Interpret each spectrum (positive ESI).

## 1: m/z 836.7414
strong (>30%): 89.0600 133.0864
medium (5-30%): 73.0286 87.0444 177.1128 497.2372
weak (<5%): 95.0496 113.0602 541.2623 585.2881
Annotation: Small ions: 89.0600 C4H9O2+, 87.0444 C4H7O2+, 73.0286 C3H5O2+. No confident formula. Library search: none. tR 1.2 min. CE 27.5.

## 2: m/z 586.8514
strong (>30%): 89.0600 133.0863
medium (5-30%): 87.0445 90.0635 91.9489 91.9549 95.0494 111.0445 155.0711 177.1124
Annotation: Small ions: 89.0600 C4H9O2+, 87.0445 C4H7O2+. No confident formula. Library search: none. tR 1.2 min. CE 27.5.

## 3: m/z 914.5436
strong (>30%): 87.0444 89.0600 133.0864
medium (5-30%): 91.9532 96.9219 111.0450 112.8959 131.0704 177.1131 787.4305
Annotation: Small ions: 111.0450 C6H7O2+, 89.0600 C4H9O2+, 87.0444 C4H7O2+. No confident formula. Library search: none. The spectrum may be mixed. tR 1.3 min. CE 27.5.

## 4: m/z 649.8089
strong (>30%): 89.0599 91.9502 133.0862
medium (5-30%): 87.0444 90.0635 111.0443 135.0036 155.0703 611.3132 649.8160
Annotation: Small ions: 89.0599 C4H9O2+, 87.0444 C4H7O2+. No confident formula. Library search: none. tR 1.3 min. CE 27.5.

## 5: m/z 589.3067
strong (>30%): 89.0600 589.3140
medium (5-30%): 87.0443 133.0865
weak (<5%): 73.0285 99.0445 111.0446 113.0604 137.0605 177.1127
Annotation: Small ions: 89.0600 C4H9O2+, 87.0443 C4H7O2+, 73.0285 C3H5O2+. No confident formula. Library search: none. tR 1.4 min. CE 27.5.

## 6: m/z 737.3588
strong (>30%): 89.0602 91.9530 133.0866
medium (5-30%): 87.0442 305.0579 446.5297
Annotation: Small ions: 89.0602 C4H9O2+, 87.0442 C4H7O2+. No confident formula. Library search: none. The spectrum may be mixed. tR 1.5 min. CE 27.5.

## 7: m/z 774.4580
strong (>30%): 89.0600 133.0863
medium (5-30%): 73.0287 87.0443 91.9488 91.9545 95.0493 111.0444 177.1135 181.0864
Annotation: Small ions: 89.0600 C4H9O2+, 87.0443 C4H7O2+, 73.0287 C3H5O2+. No confident formula. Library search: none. tR 1.5 min. CE 27.5.

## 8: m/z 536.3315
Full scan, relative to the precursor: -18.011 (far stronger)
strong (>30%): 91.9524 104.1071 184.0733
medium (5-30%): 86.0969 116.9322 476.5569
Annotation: Tentatively the lipid LPC 18:2;O (C26H50NO8P, [M+H]+). (p = 0.91). tR 2.3 min. CE 27.5.
Peak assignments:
- 86.0969 = C5H12N+
- 104.1071 = C5H14NO+
- 184.0733 = C5H15NO4P+

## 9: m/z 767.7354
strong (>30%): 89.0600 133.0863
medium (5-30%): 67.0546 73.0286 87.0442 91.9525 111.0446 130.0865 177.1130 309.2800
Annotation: Small ions: 89.0600 C4H9O2+, 87.0442 C4H7O2+, 73.0286 C3H5O2+, 67.0546 C5H7+. No confident formula. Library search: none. The spectrum may be mixed. tR 2.5 min. CE 27.5.

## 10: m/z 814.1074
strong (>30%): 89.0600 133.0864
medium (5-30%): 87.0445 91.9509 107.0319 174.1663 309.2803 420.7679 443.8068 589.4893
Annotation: Small ions: 89.0600 C4H9O2+, 87.0445 C4H7O2+. No confident formula. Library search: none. tR 2.6 min. CE 27.5.

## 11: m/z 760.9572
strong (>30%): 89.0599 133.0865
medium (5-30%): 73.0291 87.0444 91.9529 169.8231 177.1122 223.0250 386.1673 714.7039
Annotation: Small ions: 89.0599 C4H9O2+, 87.0444 C4H7O2+, 73.0291 C3H5O2+. No confident formula. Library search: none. tR 2.6 min. CE 27.5.

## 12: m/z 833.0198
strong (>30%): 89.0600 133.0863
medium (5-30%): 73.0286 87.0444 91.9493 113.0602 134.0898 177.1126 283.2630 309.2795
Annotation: Small ions: 89.0600 C4H9O2+, 87.0444 C4H7O2+, 73.0286 C3H5O2+. No confident formula. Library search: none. The spectrum may be mixed. tR 2.8 min. CE 27.5.

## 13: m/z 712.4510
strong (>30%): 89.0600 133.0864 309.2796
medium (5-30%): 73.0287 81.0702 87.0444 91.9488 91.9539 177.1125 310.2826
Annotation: Small ions: 89.0600 C4H9O2+, 87.0444 C4H7O2+, 81.0702 C6H9+, 73.0287 C3H5O2+. No confident formula. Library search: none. tR 3.1 min. CE 27.5.

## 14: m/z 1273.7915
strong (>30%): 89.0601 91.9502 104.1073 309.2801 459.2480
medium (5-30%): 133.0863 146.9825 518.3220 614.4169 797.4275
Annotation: Small ions: 104.1073 C5H14NO+, 89.0601 C4H9O2+. No confident formula. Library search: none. tR 3.1 min. CE 27.5.

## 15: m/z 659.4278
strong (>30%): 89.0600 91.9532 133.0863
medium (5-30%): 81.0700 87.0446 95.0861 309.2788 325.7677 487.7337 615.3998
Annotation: Small ions: 95.0861 C7H11+, 89.0600 C4H9O2+, 87.0446 C4H7O2+, 81.0700 C6H9+. No confident formula. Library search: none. tR 3.1 min. CE 27.5.

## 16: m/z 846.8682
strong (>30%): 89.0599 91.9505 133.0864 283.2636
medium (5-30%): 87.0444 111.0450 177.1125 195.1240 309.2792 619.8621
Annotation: Small ions: 111.0450 C6H7O2+, 89.0599 C4H9O2+, 87.0444 C4H7O2+. No confident formula. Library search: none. tR 3.1 min. CE 27.5.

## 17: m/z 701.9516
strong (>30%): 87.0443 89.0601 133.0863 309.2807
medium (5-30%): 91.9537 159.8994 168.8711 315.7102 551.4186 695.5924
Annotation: Small ions: 89.0601 C4H9O2+, 87.0443 C4H7O2+. No confident formula. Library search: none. tR 3.1 min. CE 27.5.

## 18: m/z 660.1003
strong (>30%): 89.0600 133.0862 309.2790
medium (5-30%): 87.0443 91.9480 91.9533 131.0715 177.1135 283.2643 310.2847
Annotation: Small ions: 131.0715 C6H11O3+, 89.0600 C4H9O2+, 87.0443 C4H7O2+. No confident formula. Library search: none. tR 3.2 min. CE 27.5.

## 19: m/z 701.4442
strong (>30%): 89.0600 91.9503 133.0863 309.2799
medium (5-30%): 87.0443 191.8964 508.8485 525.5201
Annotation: Small ions: 89.0600 C4H9O2+, 87.0443 C4H7O2+. No confident formula. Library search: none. tR 3.2 min. CE 27.5.

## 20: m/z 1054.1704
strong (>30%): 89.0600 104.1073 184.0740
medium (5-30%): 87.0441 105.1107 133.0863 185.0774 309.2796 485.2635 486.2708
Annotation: Small ions: 104.1073 C5H14NO+, 89.0600 C4H9O2+, 87.0441 C4H7O2+. No confident formula. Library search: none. The spectrum may be mixed. tR 3.3 min. CE 27.5.

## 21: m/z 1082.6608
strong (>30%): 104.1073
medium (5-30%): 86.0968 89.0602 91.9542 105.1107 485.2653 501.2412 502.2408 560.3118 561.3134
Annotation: Small ions: 104.1073 C5H14NO+, 89.0602 C4H9O2+, 86.0968 C5H12N+. No confident formula. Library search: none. tR 3.3 min. CE 27.5.

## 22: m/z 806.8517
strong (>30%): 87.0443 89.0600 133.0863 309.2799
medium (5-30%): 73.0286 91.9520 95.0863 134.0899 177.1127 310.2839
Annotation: Small ions: 95.0863 C7H11+, 89.0600 C4H9O2+, 87.0443 C4H7O2+, 73.0286 C3H5O2+. No confident formula. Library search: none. tR 3.3 min. CE 27.5.

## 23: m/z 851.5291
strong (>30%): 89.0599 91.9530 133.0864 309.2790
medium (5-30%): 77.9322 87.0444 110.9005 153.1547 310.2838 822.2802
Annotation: Small ions: 89.0599 C4H9O2+, 87.0444 C4H7O2+. No confident formula. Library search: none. The spectrum may be mixed. tR 3.6 min. CE 27.5.

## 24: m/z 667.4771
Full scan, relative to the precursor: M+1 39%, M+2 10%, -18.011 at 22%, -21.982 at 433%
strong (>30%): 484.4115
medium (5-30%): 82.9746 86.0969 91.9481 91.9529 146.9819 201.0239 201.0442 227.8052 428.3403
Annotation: [M+Na]+ of SM 30:2;O2, C35H69N2O6P. This scan alone may not settle the call. (p = 0.93). tR 5.0 min. CE 27.5.
Peak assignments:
- 82.9746 = CNaO3+
- 86.0969 = C5H12N+
- 146.9819 = C2H5NaO4P+

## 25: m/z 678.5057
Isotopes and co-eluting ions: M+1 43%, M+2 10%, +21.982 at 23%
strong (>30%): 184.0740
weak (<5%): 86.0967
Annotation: Probably PC 28:0, C36H72NO8P, as [M+H]+. (p = 0.72). tR 7.3 min. CE 27.5.
Peak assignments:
- 184.0740 = C5H15NO4P+

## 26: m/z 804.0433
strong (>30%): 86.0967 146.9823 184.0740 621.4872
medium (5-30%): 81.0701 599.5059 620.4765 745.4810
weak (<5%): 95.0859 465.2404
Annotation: Small ions: 86.0967 C5H12N+, 81.0701 C6H9+. No confident formula. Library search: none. The spectrum may be mixed. tR 7.9 min. CE 27.5.

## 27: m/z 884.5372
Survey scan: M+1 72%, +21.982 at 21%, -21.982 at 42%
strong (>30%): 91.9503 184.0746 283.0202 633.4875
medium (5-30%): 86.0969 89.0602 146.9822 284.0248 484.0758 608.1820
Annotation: Small ions: 89.0602 C4H9O2+, 86.0969 C5H12N+. No confident formula. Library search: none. tR 8.3 min. CE 27.5.

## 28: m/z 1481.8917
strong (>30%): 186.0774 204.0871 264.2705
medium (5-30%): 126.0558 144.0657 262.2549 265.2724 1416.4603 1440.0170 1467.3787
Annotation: Small ions: 144.0657 C6H10NO3+, 126.0558 C6H8NO2+. No confident formula. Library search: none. tR 10.8 min. CE 27.5.

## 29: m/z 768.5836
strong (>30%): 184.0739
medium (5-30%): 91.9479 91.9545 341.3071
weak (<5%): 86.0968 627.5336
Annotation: Best ion formula, uncertain: C44H83NO7P+. (p = 0.85). tR 11.2 min. CE 27.5.
Peak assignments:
- 184.0739 = C5H15NO4P+
- 341.3071 = C21H41O3+
- 627.5336 = C41H71O4+

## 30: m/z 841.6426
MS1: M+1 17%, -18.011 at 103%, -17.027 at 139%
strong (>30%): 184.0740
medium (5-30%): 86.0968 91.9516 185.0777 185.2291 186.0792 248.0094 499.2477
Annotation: Best ion formula, uncertain: C47H90N2O8P+. tR 12.7 min. CE 27.5.
Peak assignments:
- 86.0968 = C5H12N+
- 184.0740 = C5H15NO4P+

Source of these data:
Acquired on: Thermo Q Exactive Orbitrap
Sample: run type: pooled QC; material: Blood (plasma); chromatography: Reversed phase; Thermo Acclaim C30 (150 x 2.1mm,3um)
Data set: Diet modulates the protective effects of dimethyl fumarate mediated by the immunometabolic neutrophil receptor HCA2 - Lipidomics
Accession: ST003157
